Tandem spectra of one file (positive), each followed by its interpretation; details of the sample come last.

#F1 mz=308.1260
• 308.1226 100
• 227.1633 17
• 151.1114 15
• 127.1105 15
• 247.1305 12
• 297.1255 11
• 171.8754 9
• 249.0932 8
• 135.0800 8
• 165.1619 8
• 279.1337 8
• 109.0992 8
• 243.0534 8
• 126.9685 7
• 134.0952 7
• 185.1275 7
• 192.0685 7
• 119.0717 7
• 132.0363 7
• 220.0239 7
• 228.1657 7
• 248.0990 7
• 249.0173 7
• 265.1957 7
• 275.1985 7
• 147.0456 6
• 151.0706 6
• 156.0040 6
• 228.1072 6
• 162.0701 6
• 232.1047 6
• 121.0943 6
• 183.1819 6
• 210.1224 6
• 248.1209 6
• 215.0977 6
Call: Composition C17H19NNaO3+; not identified further. This ion alone may not settle the call. Eluted at 4.8 min.

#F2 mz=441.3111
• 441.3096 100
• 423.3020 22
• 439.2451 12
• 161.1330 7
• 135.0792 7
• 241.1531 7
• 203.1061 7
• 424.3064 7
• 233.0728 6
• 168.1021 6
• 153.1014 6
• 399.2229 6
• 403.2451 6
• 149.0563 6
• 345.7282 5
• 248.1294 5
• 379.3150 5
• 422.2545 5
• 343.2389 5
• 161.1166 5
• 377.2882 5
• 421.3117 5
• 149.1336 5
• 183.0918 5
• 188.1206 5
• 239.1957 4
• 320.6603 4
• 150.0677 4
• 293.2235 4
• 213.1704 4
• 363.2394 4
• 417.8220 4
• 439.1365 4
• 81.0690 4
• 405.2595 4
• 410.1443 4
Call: Best ion formula, uncertain: C27H41N2O3+. A better scan would help confirm this. Eluted at 4.8 min.

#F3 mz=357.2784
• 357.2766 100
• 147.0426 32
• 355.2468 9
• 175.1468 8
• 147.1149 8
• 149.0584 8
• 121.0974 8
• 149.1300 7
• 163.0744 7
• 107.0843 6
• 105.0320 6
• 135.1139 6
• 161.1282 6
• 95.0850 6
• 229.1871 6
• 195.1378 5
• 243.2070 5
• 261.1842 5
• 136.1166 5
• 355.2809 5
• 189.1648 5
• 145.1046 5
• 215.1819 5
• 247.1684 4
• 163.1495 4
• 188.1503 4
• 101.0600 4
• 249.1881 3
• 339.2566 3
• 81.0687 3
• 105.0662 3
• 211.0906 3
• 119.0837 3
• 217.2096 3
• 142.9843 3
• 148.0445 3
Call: [M+H-2H2O]+ of C24H40O4; a weak lead is ChenoDeoxyCholic acid, CC(CCC(=O)O)C1CCC2C3C(O)CC4CC(O)CCC4(C)C3CCC12C or something close to it. Eluted at 4.9 min.

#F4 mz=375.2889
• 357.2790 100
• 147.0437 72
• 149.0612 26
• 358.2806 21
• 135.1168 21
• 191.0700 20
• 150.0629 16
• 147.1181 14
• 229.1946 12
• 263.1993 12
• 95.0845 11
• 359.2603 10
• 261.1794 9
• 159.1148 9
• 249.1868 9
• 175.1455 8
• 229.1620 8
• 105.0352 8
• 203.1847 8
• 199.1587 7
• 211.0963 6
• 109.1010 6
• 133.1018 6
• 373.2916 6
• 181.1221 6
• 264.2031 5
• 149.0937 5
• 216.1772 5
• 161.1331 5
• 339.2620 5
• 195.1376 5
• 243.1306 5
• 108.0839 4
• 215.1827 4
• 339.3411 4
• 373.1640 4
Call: Composition C24H39O3+; not identified further. Eluted at 4.9 min.

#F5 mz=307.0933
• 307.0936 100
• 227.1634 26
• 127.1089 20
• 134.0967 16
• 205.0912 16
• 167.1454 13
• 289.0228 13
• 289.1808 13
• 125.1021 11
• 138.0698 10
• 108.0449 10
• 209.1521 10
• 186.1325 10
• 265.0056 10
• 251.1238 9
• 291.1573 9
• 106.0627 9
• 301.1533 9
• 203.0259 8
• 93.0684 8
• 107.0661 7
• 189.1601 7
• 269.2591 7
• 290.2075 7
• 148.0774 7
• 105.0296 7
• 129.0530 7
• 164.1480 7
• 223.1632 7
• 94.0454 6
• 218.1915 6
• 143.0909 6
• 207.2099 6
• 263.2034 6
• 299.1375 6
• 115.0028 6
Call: Best ion formula, uncertain: C17H16NaO4+. A better scan would help confirm this. Some main peaks are unassigned, so the spectrum may be mixed. Eluted at 4.9 min.

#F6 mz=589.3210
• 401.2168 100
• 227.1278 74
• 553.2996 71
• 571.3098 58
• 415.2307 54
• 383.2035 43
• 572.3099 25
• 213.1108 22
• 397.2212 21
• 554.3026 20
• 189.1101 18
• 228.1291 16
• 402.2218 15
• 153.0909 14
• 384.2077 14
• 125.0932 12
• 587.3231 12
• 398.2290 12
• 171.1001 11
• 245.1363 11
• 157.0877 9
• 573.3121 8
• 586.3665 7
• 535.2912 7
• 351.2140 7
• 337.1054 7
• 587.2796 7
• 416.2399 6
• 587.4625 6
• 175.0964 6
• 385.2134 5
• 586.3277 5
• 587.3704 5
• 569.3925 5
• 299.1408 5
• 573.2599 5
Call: Composition C29H49O12+; not identified further. A better scan would help confirm this. Eluted at 4.9 min.

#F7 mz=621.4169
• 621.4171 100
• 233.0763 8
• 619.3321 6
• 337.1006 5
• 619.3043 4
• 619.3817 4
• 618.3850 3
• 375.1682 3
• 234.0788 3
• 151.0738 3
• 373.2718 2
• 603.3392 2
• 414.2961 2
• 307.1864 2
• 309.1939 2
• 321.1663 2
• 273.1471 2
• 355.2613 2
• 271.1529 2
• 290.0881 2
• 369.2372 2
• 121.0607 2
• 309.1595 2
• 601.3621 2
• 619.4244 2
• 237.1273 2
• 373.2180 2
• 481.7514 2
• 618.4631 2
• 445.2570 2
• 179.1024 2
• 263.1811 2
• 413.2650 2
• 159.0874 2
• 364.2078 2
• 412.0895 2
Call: Composition C30H62NaO11+; not identified further. This ion alone may not settle the call. Eluted at 4.9 min.

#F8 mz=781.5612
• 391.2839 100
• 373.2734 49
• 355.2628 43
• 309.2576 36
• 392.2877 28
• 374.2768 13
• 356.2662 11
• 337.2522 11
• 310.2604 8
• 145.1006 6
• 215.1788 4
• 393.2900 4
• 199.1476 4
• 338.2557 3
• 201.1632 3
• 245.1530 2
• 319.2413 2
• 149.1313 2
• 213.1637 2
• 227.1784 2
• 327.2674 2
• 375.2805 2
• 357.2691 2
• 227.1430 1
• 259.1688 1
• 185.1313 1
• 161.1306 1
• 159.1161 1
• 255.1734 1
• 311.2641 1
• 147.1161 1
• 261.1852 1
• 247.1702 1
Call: Composition C48H77O8+; not identified further. A better scan would help confirm this. Eluted at 4.9 min.

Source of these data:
Sample origin: Homo sapiens
Instrument: maXis
Run details: material: feces
Study: Danone fermentation study
Keywords: fecal, fermentation, fermented foods
Accession: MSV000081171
